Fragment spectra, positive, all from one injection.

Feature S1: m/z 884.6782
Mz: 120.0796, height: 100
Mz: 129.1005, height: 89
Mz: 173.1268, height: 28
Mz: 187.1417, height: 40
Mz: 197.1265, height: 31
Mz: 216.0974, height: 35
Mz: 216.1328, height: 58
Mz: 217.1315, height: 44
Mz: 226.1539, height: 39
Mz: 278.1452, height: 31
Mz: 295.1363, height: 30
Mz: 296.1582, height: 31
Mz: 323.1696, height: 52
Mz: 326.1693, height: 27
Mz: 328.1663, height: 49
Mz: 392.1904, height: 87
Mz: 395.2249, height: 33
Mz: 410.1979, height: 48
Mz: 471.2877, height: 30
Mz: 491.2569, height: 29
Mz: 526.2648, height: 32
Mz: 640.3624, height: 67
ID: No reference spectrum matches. No formula scored well. Retention time: 5.3 min.

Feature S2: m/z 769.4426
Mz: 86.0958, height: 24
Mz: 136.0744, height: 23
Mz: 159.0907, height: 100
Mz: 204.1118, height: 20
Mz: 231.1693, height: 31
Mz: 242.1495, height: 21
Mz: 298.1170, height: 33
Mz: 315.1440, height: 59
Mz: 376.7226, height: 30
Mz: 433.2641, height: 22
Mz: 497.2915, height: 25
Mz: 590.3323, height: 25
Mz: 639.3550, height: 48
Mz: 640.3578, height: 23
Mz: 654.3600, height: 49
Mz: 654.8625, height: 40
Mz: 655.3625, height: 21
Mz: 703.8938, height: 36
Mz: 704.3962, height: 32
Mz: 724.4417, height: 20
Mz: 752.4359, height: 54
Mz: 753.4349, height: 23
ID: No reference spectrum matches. No formula scored well. Low-mass fragments fit 86.0958 C5H12N+. Retention time: 4.1 min.

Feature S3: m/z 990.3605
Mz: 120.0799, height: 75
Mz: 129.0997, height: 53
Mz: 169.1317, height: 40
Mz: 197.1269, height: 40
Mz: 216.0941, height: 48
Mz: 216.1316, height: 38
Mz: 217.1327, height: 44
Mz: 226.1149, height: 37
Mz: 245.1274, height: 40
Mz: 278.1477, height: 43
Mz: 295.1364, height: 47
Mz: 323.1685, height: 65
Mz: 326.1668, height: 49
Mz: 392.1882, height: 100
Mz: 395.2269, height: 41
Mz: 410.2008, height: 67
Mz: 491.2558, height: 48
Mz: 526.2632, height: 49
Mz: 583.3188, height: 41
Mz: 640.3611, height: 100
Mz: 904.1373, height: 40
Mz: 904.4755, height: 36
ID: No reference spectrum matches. No formula scored well. Retention time: 5.1 min.

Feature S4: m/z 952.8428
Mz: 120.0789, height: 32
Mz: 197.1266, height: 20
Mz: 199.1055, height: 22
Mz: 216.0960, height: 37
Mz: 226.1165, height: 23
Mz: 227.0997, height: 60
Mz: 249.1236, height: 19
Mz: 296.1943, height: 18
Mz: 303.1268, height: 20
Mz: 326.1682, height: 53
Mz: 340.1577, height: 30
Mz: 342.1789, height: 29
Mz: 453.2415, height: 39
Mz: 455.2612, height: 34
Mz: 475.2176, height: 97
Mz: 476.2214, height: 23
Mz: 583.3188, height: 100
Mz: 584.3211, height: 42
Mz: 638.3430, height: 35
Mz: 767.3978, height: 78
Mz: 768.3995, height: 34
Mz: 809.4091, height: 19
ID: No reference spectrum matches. No formula scored well. Retention time: 4.6 min.

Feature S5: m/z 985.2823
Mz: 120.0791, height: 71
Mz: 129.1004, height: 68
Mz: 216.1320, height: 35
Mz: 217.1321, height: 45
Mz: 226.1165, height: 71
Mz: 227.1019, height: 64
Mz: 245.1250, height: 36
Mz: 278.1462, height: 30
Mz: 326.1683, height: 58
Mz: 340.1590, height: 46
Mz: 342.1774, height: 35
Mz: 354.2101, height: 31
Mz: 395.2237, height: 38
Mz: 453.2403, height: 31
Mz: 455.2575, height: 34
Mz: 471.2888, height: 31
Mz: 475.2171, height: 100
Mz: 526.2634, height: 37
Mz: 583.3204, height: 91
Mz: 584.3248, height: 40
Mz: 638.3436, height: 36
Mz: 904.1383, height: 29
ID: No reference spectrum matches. No formula scored well. Retention time: 5.0 min.

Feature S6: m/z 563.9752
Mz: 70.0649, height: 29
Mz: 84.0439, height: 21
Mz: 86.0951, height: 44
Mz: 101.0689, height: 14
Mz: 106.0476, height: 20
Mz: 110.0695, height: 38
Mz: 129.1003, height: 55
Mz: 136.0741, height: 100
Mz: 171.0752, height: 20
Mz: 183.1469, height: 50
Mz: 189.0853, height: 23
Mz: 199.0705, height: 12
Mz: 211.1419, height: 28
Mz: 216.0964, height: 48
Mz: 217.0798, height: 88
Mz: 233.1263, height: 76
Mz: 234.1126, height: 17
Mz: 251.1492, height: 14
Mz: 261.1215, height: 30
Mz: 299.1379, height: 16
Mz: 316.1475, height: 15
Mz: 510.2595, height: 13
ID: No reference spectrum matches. No formula scored well. Low-mass fragments fit 106.0476 C3H8NO3+, 101.0689 C4H9N2O+, 86.0951 C5H12N+, 70.0649 C4H8N+. Retention time: 4.2 min.

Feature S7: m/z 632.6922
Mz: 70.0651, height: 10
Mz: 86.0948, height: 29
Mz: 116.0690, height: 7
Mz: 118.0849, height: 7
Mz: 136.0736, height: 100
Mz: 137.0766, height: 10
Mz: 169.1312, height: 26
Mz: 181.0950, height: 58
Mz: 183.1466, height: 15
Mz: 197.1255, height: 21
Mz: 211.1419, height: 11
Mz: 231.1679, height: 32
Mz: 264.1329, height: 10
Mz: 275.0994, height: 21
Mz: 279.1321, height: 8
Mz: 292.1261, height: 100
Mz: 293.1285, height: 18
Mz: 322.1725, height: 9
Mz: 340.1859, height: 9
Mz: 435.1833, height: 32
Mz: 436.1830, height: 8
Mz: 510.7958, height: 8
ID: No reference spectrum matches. No formula scored well. Low-mass fragments fit 118.0849 C5H12NO2+, 116.0690 C5H10NO2+, 86.0948 C5H12N+, 70.0651 C4H8N+. Retention time: 4.5 min.

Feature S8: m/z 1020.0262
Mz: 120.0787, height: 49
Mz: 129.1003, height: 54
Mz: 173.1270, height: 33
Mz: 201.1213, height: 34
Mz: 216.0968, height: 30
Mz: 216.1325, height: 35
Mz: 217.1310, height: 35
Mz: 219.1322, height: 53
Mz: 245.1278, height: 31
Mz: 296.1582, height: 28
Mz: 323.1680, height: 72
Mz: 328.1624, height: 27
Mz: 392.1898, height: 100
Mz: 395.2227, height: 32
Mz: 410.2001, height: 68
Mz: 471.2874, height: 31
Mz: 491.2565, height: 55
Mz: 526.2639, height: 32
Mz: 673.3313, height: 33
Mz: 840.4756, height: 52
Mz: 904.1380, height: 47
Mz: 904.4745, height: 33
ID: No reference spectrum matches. No formula scored well. Retention time: 5.2 min.

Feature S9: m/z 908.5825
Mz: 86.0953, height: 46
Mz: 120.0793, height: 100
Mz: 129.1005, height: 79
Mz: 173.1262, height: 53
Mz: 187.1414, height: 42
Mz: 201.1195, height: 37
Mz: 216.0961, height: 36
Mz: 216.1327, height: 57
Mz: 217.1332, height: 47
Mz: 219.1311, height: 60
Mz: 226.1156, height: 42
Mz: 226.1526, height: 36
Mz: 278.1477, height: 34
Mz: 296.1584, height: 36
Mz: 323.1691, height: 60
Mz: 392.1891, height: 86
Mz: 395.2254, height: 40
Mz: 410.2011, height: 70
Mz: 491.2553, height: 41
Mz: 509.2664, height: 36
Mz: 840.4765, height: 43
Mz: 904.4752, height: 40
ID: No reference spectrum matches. No formula scored well. Low-mass fragments fit 86.0953 C5H12N+. Retention time: 5.3 min.

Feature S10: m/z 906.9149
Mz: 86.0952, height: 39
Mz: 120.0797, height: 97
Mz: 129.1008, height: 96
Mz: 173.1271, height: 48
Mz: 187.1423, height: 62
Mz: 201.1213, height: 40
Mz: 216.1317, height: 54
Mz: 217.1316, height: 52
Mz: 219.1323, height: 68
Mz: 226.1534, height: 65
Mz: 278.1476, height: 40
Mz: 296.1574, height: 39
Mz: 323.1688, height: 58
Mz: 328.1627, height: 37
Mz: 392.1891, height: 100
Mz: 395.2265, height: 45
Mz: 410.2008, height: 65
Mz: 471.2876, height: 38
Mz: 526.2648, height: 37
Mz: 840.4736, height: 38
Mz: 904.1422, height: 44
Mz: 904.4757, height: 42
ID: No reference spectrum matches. No formula scored well. Low-mass fragments fit 86.0952 C5H12N+. Retention time: 5.1 min.

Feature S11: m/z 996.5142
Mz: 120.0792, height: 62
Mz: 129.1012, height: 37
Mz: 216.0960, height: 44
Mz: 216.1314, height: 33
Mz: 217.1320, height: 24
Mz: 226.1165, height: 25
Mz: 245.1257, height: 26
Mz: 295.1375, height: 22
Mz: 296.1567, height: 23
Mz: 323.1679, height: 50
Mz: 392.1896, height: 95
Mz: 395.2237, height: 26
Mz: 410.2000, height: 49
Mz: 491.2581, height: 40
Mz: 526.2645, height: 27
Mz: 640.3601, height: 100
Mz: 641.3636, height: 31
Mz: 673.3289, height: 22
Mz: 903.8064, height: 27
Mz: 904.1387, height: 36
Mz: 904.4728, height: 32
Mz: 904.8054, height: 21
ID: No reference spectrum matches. No formula scored well. Retention time: 5.1 min.

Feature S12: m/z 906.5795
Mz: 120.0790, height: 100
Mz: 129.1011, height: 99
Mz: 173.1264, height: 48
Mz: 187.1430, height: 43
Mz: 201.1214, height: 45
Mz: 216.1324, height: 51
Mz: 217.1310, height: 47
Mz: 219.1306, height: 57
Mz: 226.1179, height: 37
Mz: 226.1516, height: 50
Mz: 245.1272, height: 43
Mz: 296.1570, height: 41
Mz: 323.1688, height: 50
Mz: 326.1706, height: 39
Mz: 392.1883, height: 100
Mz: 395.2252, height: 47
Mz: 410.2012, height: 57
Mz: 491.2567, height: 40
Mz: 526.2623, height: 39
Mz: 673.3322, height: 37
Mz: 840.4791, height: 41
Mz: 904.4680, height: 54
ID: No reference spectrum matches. No formula scored well. Retention time: 5.3 min.

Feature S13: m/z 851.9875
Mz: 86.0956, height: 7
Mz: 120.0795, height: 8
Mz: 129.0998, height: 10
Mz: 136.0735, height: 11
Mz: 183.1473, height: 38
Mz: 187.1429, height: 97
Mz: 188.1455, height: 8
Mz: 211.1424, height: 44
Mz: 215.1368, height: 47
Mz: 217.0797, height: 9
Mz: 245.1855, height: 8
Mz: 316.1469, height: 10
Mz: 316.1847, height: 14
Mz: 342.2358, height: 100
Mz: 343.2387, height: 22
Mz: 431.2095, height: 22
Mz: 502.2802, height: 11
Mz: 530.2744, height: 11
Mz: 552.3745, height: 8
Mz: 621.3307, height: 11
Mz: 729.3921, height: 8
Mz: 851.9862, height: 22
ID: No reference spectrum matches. No formula scored well. Low-mass fragments fit 86.0956 C5H12N+. Retention time: 4.7 min.

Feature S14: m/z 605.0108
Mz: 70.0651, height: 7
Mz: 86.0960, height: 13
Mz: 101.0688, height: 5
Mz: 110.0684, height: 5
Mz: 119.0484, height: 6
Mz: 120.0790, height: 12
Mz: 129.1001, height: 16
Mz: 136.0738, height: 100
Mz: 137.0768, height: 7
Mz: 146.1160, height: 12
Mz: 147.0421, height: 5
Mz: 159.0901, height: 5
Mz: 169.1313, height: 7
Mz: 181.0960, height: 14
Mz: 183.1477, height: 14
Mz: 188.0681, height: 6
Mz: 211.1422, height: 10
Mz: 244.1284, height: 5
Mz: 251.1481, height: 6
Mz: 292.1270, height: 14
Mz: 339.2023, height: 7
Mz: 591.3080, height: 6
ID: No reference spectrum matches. No formula scored well. Low-mass fragments fit 86.0960 C5H12N+, 70.0651 C4H8N+. Retention time: 4.3 min.

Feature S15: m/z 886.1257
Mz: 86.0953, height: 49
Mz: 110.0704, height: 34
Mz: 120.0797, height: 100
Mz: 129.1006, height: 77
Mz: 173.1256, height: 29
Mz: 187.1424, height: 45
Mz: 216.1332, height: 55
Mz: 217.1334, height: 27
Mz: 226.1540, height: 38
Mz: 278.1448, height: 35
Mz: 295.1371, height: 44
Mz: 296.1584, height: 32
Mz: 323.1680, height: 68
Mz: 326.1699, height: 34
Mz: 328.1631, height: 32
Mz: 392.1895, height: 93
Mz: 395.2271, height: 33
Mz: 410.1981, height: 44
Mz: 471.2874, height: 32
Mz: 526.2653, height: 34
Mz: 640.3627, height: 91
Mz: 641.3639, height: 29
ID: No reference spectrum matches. No formula scored well. Low-mass fragments fit 86.0953 C5H12N+. Retention time: 5.3 min.

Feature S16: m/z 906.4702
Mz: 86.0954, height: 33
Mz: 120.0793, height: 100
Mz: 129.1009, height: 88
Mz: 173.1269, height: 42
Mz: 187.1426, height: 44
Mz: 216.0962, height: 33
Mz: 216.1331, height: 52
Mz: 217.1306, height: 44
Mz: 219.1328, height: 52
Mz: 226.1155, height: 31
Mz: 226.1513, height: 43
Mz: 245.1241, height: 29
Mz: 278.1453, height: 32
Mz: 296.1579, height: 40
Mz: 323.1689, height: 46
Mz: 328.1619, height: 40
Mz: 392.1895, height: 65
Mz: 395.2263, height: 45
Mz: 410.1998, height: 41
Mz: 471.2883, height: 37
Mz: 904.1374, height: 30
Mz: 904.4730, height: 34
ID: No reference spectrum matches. No formula scored well. Low-mass fragments fit 86.0954 C5H12N+. Retention time: 5.1 min.

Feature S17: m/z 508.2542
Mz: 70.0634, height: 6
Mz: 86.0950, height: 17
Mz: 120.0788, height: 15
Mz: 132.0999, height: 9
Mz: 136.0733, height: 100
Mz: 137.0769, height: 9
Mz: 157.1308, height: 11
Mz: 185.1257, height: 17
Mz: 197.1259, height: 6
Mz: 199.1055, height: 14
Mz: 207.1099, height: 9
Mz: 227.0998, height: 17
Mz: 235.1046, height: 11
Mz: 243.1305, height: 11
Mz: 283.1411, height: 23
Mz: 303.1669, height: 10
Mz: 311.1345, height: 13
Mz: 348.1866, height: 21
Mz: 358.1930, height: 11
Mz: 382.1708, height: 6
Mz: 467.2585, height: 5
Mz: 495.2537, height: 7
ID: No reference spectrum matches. No formula scored well. Low-mass fragments fit 86.0950 C5H12N+, 70.0634 C4H8N+. Retention time: 4.1 min.

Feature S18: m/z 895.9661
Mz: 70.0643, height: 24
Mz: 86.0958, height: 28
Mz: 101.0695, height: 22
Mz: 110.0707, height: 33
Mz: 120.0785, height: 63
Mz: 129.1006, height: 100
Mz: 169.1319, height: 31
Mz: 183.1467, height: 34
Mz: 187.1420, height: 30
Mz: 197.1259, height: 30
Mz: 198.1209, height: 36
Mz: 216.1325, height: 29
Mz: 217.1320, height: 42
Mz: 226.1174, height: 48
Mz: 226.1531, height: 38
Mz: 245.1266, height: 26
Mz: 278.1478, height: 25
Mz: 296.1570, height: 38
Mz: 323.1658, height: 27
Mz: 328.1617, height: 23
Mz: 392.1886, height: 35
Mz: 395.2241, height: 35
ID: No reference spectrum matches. No formula scored well. Low-mass fragments fit 101.0695 C4H9N2O+, 86.0958 C5H12N+, 70.0643 C4H8N+. Retention time: 5.1 min.

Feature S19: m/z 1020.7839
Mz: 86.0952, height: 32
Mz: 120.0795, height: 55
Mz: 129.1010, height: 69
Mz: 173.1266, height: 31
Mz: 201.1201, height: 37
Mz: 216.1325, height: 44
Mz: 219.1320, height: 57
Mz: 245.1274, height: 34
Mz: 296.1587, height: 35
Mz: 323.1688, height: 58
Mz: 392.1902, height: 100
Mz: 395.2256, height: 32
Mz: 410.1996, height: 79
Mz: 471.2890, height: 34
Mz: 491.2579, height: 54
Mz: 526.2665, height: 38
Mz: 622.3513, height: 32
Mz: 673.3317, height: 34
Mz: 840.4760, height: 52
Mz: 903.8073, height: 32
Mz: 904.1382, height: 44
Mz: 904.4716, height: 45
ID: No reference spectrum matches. No formula scored well. Low-mass fragments fit 86.0952 C5H12N+. Retention time: 5.3 min.

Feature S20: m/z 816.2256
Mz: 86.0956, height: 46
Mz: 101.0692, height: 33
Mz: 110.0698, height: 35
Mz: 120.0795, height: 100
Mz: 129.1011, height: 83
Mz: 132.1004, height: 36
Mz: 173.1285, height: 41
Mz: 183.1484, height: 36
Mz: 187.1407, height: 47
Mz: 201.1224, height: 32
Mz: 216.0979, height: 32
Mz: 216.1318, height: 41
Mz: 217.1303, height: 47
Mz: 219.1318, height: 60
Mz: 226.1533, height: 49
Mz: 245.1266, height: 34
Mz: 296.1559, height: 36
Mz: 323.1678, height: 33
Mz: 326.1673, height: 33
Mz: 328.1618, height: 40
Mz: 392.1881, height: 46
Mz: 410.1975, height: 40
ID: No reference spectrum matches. No formula scored well. Low-mass fragments fit 101.0692 C4H9N2O+, 86.0956 C5H12N+. Retention time: 5.3 min.

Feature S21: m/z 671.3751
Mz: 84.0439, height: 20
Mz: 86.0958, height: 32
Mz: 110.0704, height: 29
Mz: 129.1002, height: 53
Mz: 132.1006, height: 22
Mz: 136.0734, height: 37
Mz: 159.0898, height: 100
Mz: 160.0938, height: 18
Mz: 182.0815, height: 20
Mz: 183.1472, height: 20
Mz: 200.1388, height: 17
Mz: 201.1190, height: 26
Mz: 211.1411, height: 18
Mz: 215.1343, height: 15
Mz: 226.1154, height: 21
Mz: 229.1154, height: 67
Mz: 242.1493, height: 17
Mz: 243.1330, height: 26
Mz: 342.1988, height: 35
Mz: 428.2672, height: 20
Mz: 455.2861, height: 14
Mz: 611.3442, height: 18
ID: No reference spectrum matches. No formula scored well. Low-mass fragments fit 86.0958 C5H12N+. Retention time: 4.2 min.

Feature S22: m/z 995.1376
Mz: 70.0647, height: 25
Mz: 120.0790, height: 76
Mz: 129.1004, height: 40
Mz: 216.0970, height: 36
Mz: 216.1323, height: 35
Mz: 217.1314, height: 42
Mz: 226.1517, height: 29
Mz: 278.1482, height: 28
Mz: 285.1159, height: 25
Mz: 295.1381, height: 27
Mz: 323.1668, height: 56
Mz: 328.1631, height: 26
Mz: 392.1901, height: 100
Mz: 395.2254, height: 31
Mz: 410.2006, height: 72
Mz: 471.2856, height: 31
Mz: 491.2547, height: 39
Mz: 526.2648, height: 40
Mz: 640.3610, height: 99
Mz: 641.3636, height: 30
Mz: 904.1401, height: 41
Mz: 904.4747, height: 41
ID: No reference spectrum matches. No formula scored well. Low-mass fragments fit 70.0647 C4H8N+. Retention time: 5.3 min.

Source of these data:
Species: Mus musculus
MS platform: impact
Method: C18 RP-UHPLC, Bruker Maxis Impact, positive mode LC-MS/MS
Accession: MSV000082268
